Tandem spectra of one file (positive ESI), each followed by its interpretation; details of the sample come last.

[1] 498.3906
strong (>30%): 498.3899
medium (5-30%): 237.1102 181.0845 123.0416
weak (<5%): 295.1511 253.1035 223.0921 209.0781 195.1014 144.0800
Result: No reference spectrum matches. No formula scored well. Fragments with one fitting formula: 144.0800 C10H10N+. Elutes at 628 s.

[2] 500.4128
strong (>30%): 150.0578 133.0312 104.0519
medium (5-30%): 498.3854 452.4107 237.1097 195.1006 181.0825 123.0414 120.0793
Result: Tentatively 4-methylsulfanyl-2-(tetracosanoylamino)butanoic acid, CCCCCCCCCCCCCCCCCCCCCCCC(=O)NC(CCSC)C(=O)O or a related isomer (C29H57NO3S, [M+H]+). This structure is predicted, not taken from a compound database. Likely class: Carboxylic acids and derivatives. Elutes at 639 s.
Assigned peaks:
  104.0519: C4H10NS+
  133.0312: C5H9O2S+
  150.0578: C5H12NO2S+
  195.1006: C11H15O3+
Chance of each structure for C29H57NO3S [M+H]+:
  4-methylsulfanyl-2-(tetracosanoylamino)butanoic acid, CCCCCCCCCCCCCCCCCCCCCCCC(=O)NC(CCSC)C(=O)O (in silico) (66%)
  not listed (34%)

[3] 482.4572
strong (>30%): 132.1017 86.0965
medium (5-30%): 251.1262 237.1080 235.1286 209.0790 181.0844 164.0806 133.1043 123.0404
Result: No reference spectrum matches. Formula candidates: C30H60NO3+ (34% of fragment height). Top candidate: [M+H]+ of C30H59NO3. Assuming C30H60NO3+: assigned ions: 132.1017 C6H14NO2+, 86.0965 C5H12N+. Elutes at 653 s.

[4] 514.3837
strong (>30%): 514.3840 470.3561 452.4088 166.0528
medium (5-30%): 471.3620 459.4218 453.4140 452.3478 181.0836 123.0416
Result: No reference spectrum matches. No formula scored well. Elutes at 615 s.

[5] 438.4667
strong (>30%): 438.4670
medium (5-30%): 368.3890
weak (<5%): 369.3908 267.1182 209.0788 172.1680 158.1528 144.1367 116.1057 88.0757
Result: Tentatively N-pentyltetracosanamide, CCCCCCCCCCCCCCCCCCCCCCCC(=O)NCCCCC or a related isomer (C29H59NO, [M+H]+). A better scan would help confirm this. Elutes at 731 s.
Assigned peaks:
  88.0757: C4H10NO+
  116.1057: C6H14NO+
  158.1528: C9H20NO+
  172.1680: C10H22NO+
  368.3890: C24H50NO+
  438.4670: precursor
Chance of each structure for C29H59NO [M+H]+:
  N-pentyltetracosanamide, CCCCCCCCCCCCCCCCCCCCCCCC(=O)NCCCCC (30%)
  not listed (70%)

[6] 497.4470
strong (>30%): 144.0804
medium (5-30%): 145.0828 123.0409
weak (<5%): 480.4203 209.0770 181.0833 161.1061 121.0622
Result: Tentatively Tricosanoic acid tryptamide, CCCCCCCCCCCCCCCCCCCCCCC(=O)NCCc1c[nH]c2ccccc12 or a related isomer (C33H56N2O, [M+H]+). Likely class: Indoles and derivatives. Elutes at 658 s.
Assigned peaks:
  144.0804: C10H10N+
  480.4203: C33H54NO+
Chance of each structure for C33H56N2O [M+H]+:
  Tricosanoic acid tryptamide, CCCCCCCCCCCCCCCCCCCCCCC(=O)NCCc1c[nH]c2ccccc12 (56%)
  not listed (44%)

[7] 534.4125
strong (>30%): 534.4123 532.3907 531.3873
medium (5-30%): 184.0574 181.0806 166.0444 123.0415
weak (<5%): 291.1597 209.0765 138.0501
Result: The ion is C30H57NNaO5+. This ion alone may not settle the call. Elutes at 598 s.

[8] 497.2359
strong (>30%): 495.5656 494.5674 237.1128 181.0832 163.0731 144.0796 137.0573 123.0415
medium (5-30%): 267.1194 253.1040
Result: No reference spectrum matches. No formula scored well. Fragments with one fitting formula: 144.0796 C10H10N+. Elutes at 584 s.

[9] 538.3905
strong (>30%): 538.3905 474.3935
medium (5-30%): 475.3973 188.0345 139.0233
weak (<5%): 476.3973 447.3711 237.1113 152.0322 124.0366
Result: The ion is C29H57NNaO4S+. This ion alone may not settle the call. Elutes at 606 s.

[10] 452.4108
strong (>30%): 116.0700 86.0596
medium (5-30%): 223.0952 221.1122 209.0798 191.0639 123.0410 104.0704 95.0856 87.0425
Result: C28H54NO3+; most likely C28H53NO3 as [M+H]+. No structure assigned. Likely class: Carboxylic acids and derivatives. Elutes at 636 s.
Assigned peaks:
  86.0596: C4H8NO+
  95.0856: C7H11+
  104.0704: C4H10NO2+
  116.0700: C5H10NO2+
Chance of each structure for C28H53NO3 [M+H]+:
  CCCCCCCCCCCCCCCCCCCCCCC(=O)N1CCCC1C(=O)O (in silico) (15%)
  not listed (85%)

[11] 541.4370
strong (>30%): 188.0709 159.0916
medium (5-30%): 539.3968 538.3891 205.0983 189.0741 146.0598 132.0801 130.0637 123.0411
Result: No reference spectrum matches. No formula scored well. Fragments with one fitting formula: 159.0916 C10H11N2+, 132.0801 C9H10N+. Elutes at 617 s.

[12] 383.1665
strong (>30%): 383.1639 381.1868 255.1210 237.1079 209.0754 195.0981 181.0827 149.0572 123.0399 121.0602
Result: Tentative composition C17H28NaO8+. Elutes at 724 s.
Assigned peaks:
  149.0572: C7H10NaO2+
  195.0981: C9H16NaO3+
  255.1210: C13H19O5+
  383.1639: precursor

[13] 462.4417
strong (>30%): 462.4417 112.0867 95.0600
medium (5-30%): 460.3384 459.3368 444.4289 291.1245 209.0797 123.0419 96.0625
Result: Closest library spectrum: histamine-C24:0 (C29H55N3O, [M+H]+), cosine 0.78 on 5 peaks; too weak to name it. Formula candidates: C29H56N3O+ (39% of fragment height). Top candidate: [M+H]+ of C29H55N3O. Assuming C29H56N3O+: fragment formulas: 444.4289 C29H54N3+, 112.0867 C5H10N3+, 95.0600 C5H7N2+. Elutes at 614 s.

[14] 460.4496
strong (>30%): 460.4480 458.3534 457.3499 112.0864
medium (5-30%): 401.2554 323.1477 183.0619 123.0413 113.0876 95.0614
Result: Tentative composition C29H59NNaO+. This ion alone may not settle the call. Some main peaks are unassigned, so the spectrum may be mixed. Elutes at 734 s.

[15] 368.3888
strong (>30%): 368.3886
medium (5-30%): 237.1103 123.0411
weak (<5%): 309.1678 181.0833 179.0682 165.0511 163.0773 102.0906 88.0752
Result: Tentative composition C24H50NO+. The call may need more than this one scan. Elutes at 685 s.

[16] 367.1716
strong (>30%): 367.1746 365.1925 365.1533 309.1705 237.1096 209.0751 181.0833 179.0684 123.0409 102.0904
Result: Tentative composition C19H23N6S+. Some main peaks are unassigned, so the spectrum may be mixed. Elutes at 687 s.

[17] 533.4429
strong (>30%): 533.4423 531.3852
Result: Tentative composition C34H58N2NaO+. This ion alone may not settle the call. Elutes at 677 s.

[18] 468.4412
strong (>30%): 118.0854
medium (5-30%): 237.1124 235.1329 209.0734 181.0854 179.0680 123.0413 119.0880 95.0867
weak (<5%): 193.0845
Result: C29H58NO3+; most likely C29H57NO3 as [M+H]+. No structure assigned. Elutes at 644 s.
Assigned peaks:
  118.0854: C5H12NO2+

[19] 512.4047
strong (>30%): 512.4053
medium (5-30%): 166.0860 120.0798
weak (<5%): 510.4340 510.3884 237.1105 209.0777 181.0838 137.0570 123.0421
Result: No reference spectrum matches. No formula scored well. Fragments with one fitting formula: 120.0798 C8H10N+. Elutes at 647 s.

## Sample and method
Instrument: maXis
Method: LC-MS/MS positive mode, maXis Q-ToF
Material: synthetic N-acyl amide mixture from C24:0 fatty acid
Run type: standard
Data set: Synthetic mixtures of acyl amides
Accession: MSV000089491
